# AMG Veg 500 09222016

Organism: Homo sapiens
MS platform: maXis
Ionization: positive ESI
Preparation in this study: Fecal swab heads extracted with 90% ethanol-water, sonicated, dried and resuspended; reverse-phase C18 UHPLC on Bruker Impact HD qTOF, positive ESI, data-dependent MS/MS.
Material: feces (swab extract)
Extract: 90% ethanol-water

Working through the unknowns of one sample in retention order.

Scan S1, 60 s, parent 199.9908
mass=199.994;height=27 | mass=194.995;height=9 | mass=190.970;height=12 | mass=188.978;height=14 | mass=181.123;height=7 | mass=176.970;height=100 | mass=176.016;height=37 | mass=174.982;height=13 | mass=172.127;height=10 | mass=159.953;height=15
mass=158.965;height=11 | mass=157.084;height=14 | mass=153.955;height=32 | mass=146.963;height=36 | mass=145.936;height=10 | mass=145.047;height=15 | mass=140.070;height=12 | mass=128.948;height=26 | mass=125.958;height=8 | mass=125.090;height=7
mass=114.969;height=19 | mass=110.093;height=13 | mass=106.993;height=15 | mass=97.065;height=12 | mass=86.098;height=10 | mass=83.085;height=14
No formula scored well. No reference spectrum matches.

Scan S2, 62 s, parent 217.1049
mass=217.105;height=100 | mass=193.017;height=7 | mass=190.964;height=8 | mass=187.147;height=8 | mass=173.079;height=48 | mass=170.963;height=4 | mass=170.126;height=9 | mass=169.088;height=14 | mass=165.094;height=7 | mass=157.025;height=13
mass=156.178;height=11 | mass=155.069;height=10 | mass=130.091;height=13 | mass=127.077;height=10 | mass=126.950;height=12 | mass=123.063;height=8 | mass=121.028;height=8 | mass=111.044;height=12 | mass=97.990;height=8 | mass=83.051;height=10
The ion is C9H14N4NaO+. A better scan would help confirm this.

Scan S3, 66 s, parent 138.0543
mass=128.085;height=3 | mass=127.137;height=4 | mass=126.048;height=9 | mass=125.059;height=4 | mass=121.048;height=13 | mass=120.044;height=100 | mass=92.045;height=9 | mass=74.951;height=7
Neutral losses: H2O to 120.044. Formula candidates: C7H8NO2+ 0.92. If right, neutral C7H7NO2, [M+H]+. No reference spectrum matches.

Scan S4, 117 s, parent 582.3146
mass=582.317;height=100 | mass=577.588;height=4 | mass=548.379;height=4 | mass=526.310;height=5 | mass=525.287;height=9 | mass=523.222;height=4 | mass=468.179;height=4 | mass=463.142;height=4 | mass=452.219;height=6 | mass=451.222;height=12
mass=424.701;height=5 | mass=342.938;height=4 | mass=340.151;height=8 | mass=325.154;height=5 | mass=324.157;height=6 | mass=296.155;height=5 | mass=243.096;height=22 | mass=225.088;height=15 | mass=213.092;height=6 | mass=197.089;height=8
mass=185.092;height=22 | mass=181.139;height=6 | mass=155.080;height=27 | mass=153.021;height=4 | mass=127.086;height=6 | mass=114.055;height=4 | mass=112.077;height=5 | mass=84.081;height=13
Fragments with one fitting formula: 114.055 C5H8NO2+, 84.081 C5H10N+. No formula scored well. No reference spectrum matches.

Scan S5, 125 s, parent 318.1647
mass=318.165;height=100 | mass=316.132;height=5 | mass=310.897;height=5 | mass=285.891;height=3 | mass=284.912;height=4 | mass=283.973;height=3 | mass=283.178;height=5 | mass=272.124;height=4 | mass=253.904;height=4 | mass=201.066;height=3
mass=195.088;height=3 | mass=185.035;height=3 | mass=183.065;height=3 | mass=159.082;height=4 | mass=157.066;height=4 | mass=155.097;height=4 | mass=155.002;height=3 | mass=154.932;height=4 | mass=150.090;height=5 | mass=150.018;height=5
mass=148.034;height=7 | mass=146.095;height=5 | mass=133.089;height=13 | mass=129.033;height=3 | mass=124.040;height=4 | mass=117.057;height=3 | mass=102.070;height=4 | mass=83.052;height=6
Fragments with one fitting formula: 146.095 C10H12N+. No formula scored well. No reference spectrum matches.

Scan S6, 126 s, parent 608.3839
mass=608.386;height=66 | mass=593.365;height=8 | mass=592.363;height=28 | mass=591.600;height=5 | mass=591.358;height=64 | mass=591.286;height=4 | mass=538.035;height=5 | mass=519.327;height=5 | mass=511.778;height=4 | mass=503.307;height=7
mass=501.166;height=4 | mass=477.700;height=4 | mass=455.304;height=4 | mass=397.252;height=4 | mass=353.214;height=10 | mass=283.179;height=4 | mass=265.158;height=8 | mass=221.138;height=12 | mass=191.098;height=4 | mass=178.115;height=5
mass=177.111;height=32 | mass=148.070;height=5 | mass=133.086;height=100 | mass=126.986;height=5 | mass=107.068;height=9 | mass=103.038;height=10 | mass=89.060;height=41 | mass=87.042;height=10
Likely HO-PEG13-OH, OCCOCCOCCOCCOCCOCCOCCOCCOCCOCCOCCOCCOCCO (C26H54O14, [M+NH4]+). Likely class: Organooxygen compounds. (p = 0.83).
Structure candidates for C26H54O14 [M+NH4]+, most likely first: 83% HO-PEG13-OH, OCCOCCOCCOCCOCCOCCOCCOCCOCCOCCOCCOCCOCCO; 17% not listed
Assigned peaks: 608.386 C26H58NO14+ (precursor); 591.358 C26H55O14+ loss of NH3; 265.158 C19H21O+; 221.138 C10H21O5+ from *CCOCCOCCOCCOCCO; 177.111 C8H17O4+ from *CCOCCOCCOCCO; 133.086 C6H13O3+ from *CCOCCOCCO; 103.038 C4H7O3+; 89.060 C4H9O2+ from *CCOCCO

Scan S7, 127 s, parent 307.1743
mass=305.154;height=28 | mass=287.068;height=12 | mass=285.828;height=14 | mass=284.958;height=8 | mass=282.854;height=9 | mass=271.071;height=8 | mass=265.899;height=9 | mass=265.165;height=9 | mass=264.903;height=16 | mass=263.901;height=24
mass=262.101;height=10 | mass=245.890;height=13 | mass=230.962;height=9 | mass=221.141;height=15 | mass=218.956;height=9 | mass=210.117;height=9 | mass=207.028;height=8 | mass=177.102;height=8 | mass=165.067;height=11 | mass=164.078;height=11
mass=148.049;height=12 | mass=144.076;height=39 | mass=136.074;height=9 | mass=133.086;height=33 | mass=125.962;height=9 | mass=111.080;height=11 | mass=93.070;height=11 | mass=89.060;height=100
Fragments with one fitting formula: 144.076 C5H10N3O2+, 133.086 C6H13O3+, 111.080 C7H11O+, 93.070 C7H9+, 89.060 C4H9O2+. No formula scored well. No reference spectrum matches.

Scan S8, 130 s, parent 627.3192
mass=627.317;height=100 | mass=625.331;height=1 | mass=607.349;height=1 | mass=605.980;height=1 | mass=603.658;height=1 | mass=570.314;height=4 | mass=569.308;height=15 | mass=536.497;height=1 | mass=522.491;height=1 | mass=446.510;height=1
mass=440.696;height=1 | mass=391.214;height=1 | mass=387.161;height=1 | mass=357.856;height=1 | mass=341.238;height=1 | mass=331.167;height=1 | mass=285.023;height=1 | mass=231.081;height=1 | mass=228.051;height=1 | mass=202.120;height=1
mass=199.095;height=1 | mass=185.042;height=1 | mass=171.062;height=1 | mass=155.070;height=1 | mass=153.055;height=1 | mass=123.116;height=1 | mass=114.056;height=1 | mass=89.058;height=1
Fragments with one fitting formula: 155.070 C8H11O3+, 123.116 C9H15+. No formula scored well. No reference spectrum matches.
